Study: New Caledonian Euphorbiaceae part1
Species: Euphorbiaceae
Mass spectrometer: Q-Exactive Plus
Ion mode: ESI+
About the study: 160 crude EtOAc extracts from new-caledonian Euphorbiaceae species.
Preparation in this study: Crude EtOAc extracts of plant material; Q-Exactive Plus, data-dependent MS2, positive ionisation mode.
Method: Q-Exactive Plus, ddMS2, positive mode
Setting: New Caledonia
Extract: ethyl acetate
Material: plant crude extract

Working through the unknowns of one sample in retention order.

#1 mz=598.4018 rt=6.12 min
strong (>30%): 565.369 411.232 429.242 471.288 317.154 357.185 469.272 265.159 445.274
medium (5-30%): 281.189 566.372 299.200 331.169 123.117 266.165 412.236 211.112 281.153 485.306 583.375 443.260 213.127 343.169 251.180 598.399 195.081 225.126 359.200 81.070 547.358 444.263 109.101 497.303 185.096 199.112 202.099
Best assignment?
By mass alone: 123.117 C9H15+, 109.101 C8H13+, 81.070 C6H9+. No formula scored well. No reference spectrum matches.

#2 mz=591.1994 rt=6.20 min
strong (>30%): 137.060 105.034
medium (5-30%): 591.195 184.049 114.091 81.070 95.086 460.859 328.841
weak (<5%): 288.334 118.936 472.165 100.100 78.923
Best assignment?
By mass alone: 114.091 C6H12NO+, 95.086 C7H11+, 81.070 C6H9+. No formula scored well. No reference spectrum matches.

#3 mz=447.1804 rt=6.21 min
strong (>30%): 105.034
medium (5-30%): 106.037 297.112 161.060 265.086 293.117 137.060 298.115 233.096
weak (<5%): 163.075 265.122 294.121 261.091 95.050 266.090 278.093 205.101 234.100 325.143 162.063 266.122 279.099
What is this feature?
No formula scored well. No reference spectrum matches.

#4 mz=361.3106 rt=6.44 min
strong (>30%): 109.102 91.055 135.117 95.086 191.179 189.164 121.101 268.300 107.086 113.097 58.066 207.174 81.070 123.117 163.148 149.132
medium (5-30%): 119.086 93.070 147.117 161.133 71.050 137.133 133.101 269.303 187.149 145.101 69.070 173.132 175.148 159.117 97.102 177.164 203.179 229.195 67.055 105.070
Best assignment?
By mass alone: 173.132 C13H17+, 163.148 C12H19+, 161.133 C12H17+, 159.117 C12H15+, 149.132 C11H17+, 147.117 C11H15+, 145.101 C11H13+, 137.133 C10H17+, 123.117 C9H15+, 119.086 C9H11+, 113.097 C7H13O+, 109.102 C8H13+, 107.086 C8H11+, 105.070 C8H9+, 97.102 C7H13+, 95.086 C7H11+, 93.070 C7H9+, 91.055 C7H7+, 81.070 C6H9+, 71.050 C4H7O+, 69.070 C5H9+, 67.055 C5H7+. Commonly read as 91.055 (benzyl or tropylium), though other structures fit. No formula scored well. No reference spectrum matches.

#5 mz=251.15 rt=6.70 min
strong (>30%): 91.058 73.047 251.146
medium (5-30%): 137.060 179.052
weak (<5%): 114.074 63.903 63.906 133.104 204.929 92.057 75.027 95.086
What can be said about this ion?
Reads as metal adduct ion. Confidence 0.86.

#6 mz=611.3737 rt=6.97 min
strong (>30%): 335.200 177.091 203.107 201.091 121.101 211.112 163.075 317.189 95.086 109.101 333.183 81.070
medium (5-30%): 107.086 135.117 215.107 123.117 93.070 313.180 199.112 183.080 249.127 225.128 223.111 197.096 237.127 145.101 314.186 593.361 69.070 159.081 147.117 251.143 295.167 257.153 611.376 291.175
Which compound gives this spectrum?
By mass alone: 147.117 C11H15+, 145.101 C11H13+, 123.117 C9H15+, 109.101 C8H13+, 107.086 C8H11+, 95.086 C7H11+, 93.070 C7H9+, 81.070 C6H9+, 69.070 C5H9+. No formula scored well. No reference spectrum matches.

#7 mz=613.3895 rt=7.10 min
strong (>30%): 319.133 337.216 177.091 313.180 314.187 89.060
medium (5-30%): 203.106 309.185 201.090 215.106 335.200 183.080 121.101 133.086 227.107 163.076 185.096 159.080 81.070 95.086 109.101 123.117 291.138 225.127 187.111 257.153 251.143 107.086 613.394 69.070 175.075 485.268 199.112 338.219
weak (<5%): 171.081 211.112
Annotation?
By mass alone: 123.117 C9H15+, 109.101 C8H13+, 107.086 C8H11+, 95.086 C7H11+, 89.060 C4H9O2+, 81.070 C6H9+, 69.070 C5H9+. Commonly read as 89.060 (polyethylene glycol unit), though other structures fit. No formula scored well. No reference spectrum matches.

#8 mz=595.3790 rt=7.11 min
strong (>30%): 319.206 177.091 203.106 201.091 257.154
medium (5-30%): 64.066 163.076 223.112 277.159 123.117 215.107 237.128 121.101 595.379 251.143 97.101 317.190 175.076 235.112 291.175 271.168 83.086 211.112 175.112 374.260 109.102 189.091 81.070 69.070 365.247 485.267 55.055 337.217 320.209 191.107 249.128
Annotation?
By mass alone: 123.117 C9H15+, 109.102 C8H13+, 97.101 C7H13+, 83.086 C6H11+, 81.070 C6H9+, 69.070 C5H9+. No formula scored well. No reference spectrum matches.

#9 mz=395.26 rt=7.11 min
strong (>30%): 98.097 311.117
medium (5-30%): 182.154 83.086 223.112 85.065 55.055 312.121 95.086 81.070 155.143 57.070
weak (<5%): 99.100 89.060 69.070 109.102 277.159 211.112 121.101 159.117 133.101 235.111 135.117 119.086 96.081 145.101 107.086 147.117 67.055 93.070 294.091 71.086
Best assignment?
By mass alone: 155.143 C10H19O+, 98.097 C6H12N+, 95.086 C7H11+, 85.065 C5H9O+, 83.086 C6H11+, 81.070 C6H9+, 57.070 C4H9+, 55.055 C4H7+. No formula scored well. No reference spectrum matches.

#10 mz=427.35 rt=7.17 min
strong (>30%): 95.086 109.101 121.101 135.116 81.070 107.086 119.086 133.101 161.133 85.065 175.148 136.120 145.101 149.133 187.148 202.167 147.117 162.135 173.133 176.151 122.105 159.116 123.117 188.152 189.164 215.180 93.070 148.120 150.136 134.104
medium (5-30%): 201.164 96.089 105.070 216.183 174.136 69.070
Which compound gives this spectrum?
By mass alone: 173.133 C13H17+, 161.133 C12H17+, 149.133 C11H17+, 147.117 C11H15+, 123.117 C9H15+, 119.086 C9H11+, 109.101 C8H13+, 107.086 C8H11+, 105.070 C8H9+, 95.086 C7H11+, 93.070 C7H9+, 85.065 C5H9O+, 81.070 C6H9+, 69.070 C5H9+. No formula scored well. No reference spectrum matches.

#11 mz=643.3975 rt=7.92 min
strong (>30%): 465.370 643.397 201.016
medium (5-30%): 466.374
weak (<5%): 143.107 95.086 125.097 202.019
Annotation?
No formula scored well. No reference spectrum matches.

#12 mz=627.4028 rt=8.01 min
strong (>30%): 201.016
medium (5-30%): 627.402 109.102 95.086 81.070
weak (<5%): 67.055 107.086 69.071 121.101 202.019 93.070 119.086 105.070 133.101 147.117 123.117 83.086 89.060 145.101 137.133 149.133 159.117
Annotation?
By mass alone: 109.102 C8H13+, 95.086 C7H11+, 81.070 C6H9+. No formula scored well. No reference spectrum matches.

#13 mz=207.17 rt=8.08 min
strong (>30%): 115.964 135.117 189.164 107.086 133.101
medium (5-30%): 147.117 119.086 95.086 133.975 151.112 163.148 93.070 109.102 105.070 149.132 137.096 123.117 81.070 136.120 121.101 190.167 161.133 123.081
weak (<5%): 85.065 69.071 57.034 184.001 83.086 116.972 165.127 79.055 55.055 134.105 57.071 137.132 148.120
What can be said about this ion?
No formula scored well. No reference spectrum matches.

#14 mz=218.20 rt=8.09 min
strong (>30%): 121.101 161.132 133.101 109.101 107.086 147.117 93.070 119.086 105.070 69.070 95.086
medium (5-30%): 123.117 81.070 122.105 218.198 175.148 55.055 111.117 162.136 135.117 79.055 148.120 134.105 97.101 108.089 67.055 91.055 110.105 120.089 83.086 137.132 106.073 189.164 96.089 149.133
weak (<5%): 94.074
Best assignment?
No formula scored well. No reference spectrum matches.

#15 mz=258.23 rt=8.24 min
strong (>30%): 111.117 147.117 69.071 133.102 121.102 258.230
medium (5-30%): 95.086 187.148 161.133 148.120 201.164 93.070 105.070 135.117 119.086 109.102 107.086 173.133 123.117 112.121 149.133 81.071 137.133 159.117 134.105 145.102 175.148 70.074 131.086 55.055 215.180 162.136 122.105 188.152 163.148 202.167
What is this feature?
Best ion formula, uncertain: C19H29+. The selected precursor is its M+1 isotope peak. Confidence 0.64.

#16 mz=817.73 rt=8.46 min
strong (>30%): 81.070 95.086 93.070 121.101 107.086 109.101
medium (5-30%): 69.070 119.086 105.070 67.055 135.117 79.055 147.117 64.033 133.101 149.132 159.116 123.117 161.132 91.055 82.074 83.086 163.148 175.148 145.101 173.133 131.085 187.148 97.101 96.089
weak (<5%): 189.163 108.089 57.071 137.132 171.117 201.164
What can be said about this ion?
By mass alone: 173.133 C13H17+, 163.148 C12H19+, 161.132 C12H17+, 159.116 C12H15+, 149.132 C11H17+, 147.117 C11H15+, 145.101 C11H13+, 131.085 C10H11+, 123.117 C9H15+, 119.086 C9H11+, 109.101 C8H13+, 107.086 C8H11+, 105.070 C8H9+, 97.101 C7H13+, 95.086 C7H11+, 93.070 C7H9+, 91.055 C7H7+, 83.086 C6H11+, 81.070 C6H9+, 79.055 C6H7+, 69.070 C5H9+, 67.055 C5H7+. No formula scored well. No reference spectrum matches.
